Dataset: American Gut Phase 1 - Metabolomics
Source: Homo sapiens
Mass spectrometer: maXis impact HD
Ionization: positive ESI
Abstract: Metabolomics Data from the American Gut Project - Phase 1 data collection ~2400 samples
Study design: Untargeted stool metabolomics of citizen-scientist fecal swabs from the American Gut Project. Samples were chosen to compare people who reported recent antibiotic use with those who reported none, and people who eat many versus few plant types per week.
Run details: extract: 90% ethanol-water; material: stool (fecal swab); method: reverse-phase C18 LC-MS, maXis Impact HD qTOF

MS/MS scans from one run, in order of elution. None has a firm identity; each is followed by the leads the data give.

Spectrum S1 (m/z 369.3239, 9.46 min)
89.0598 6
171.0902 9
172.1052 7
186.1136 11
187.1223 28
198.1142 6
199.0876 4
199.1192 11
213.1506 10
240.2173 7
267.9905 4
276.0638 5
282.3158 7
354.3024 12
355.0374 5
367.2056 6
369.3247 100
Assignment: Ion formula probably C25H41N2+. This scan alone may not settle the call. (p = 0.77).
Assigned peaks: 171.0902: C11H11N2+ | 187.1223: C12H15N2+ | 369.3247: C25H41N2+ precursor

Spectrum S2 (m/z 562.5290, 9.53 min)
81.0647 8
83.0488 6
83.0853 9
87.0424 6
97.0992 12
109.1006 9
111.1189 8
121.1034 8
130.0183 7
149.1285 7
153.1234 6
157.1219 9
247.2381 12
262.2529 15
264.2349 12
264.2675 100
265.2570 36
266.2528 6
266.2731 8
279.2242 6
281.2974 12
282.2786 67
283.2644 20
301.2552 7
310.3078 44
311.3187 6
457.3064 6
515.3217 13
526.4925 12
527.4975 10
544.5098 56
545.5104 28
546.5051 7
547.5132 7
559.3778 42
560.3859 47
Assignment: Fragments with one fitting formula: 157.1219 C9H17O2+, 109.1006 C8H13+, 97.0992 C7H13+, 87.0424 C4H7O2+, 83.0853 C6H11+.

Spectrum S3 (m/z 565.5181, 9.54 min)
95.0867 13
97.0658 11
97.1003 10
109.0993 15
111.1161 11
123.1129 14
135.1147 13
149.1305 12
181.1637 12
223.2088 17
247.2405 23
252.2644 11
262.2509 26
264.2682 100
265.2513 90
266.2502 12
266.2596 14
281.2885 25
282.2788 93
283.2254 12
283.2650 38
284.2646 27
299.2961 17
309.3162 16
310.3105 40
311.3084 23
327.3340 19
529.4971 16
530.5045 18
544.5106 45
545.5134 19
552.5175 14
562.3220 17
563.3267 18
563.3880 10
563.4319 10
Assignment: Ion formula probably C36H69O4+. Much of the strong signal is not assigned to this ion.

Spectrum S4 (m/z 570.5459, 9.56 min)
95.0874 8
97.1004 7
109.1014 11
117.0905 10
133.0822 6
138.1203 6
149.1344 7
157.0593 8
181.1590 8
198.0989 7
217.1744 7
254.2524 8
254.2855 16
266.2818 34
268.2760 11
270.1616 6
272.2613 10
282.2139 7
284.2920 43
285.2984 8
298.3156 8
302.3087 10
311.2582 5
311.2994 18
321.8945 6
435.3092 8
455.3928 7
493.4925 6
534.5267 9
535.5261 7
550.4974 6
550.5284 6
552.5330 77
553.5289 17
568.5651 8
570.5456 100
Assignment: Probably Cer 35:0;O3, C35H71NO4, as [M+H]+. (p = 0.74).
Assigned peaks: 97.1004: C7H13+ | 109.1014: C8H13+ | 117.0905: C6H13O2+ | 266.2818: C18H36N+ | 284.2920: C18H38NO+ | 493.4925: C33H65O2+ (C2H7NO2 lost) | 552.5330: C35H70NO3+ (H2O lost) | 570.5456: C35H72NO4+ precursor

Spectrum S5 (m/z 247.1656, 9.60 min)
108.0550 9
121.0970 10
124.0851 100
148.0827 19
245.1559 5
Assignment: Ion formula probably C12H19N6+. This scan alone may not settle the call. (p = 0.87).
Assigned peaks: 108.0550: C5H6N3+ | 124.0851: C6H10N3+

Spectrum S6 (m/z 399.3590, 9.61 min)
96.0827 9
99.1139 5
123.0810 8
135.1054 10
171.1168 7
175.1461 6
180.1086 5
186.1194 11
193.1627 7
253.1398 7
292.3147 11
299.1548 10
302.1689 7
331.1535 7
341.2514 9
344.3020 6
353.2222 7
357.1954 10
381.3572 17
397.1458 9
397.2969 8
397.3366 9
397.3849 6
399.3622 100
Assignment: Ion formula C28H47O+; adduct and structure open. This scan alone may not settle the call.

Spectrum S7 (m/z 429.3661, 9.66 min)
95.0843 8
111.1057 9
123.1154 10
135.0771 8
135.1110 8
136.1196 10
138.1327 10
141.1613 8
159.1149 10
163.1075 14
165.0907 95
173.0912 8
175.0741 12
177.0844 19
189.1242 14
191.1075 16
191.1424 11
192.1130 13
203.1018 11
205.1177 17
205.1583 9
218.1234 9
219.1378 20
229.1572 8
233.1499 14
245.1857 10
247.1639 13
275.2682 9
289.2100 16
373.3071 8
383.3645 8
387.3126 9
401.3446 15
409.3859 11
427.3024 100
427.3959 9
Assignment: Fragments with one fitting formula: 135.1110 C5H15N2O2+.

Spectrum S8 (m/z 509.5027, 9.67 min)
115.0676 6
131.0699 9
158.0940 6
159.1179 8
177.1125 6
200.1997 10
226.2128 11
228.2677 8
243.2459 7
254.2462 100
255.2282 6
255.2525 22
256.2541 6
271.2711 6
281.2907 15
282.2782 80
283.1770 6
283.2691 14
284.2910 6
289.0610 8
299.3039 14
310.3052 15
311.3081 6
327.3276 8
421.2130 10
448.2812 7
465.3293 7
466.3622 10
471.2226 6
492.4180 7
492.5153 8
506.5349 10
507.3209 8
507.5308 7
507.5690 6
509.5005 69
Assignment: Ion formula probably C32H65N2O2+. This scan alone may not settle the call. (p = 0.77).
Ranked candidates for C32H64N2O2 [M+H]+: N-[2-(tetradecanoylamino)ethyl]hexadecanamide, CCCCCCCCCCCCCCCC(=O)NCCNC(=O)CCCCCCCCCCCCC: 0.11 | N-[4-(tetradecanoylamino)butyl]tetradecanamide, CCCCCCCCCCCCCC(=O)NCCCCNC(=O)CCCCCCCCCCCCC: 0.03 | something else: 0.86
Assigned peaks: 200.1997: C12H26NO+ | 228.2677: C15H34N+ | 254.2462: C16H32NO+ | 255.2282: C16H31O2+ | 271.2711: C16H35N2O+ | 281.2907: C18H37N2+ | 282.2782: C18H36NO+ | 284.2910: C18H38NO+ | 299.3039: C18H39N2O+ | 509.5005: C32H65N2O2+ precursor

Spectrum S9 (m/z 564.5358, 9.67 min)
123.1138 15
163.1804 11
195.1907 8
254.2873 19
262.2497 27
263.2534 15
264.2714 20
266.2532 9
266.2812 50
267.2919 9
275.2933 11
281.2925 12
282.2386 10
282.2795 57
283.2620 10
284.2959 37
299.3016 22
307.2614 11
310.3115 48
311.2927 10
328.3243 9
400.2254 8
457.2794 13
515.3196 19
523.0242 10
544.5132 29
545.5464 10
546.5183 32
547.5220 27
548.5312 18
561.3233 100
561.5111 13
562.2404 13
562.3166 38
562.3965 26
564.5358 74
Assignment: Ion formula probably C36H70NO3+.

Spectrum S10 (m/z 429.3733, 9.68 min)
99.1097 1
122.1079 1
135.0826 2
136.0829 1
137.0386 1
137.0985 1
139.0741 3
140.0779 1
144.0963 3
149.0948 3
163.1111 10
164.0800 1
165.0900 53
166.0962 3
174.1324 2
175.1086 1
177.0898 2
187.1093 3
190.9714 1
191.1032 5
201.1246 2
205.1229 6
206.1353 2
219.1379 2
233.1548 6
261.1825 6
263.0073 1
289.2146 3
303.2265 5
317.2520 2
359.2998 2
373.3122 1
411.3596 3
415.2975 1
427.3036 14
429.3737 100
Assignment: Tentative formulas, best first: C29H49O2+ 0.72. Assuming C29H49O2+: peaks explained: 411.3596 C29H47O+, 289.2146 C19H29O2+, 261.1825 C17H25O2+, 187.1093 C13H15O+, 177.0898 C11H13O2+, 165.0900 C10H13O2+, 163.1111 C11H15O+, 149.0948 C10H13O+, 139.0741 C8H11O2+.

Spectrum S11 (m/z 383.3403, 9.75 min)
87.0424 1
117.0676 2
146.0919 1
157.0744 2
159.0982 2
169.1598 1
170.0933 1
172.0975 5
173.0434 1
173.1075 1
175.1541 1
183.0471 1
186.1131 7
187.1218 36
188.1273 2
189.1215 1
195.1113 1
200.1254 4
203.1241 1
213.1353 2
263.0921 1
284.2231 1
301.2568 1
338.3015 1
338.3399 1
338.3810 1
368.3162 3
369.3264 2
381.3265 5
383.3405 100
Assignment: Ion formula probably C26H43N2+. (p = 0.84).
Assigned peaks: 157.0744: C10H9N2+ | 187.1218: C12H15N2+ | 213.1353: C14H17N2+ | 369.3264: C25H41N2+ (CH2 lost) | 383.3405: C26H43N2+ precursor

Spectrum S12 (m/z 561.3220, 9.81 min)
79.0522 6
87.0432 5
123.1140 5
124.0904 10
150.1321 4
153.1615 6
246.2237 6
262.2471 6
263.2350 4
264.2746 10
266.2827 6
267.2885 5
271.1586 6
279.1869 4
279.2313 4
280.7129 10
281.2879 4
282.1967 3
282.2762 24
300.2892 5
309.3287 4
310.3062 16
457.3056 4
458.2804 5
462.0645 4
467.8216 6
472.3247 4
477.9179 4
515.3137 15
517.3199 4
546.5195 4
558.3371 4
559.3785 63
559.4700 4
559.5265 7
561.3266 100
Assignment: Precursor loses CH2O2 to 515.3137. Fragments with one fitting formula: 153.1615 C11H21+, 87.0432 C4H7O2+.

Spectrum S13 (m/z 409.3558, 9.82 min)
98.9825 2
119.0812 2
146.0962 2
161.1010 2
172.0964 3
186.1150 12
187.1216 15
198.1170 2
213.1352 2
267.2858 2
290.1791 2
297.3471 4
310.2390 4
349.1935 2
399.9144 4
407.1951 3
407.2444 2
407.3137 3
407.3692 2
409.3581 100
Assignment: Tentative formulas, best first: C28H45N2+ 0.27. Fragments with one fitting formula: 146.0962 C10H12N+.

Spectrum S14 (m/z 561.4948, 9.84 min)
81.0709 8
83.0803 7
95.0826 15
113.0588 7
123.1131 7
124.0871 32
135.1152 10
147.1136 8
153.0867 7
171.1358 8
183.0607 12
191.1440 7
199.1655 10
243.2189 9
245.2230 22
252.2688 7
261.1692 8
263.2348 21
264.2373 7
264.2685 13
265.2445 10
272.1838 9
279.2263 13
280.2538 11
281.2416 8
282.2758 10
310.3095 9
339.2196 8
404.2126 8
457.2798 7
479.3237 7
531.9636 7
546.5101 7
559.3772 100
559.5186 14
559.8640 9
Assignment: Ion formula probably C33H66N2NaO3+. This ion alone may not settle the call.

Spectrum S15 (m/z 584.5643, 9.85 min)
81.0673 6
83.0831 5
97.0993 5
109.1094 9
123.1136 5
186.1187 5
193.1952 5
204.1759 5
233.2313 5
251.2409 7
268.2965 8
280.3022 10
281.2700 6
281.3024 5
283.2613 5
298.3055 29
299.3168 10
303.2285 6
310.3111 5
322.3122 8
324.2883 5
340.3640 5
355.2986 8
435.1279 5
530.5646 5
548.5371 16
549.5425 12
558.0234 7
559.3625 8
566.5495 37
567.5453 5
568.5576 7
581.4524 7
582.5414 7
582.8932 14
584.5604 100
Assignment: Ion formula C36H74NO4+; adduct and structure open. This scan alone may not settle the call.
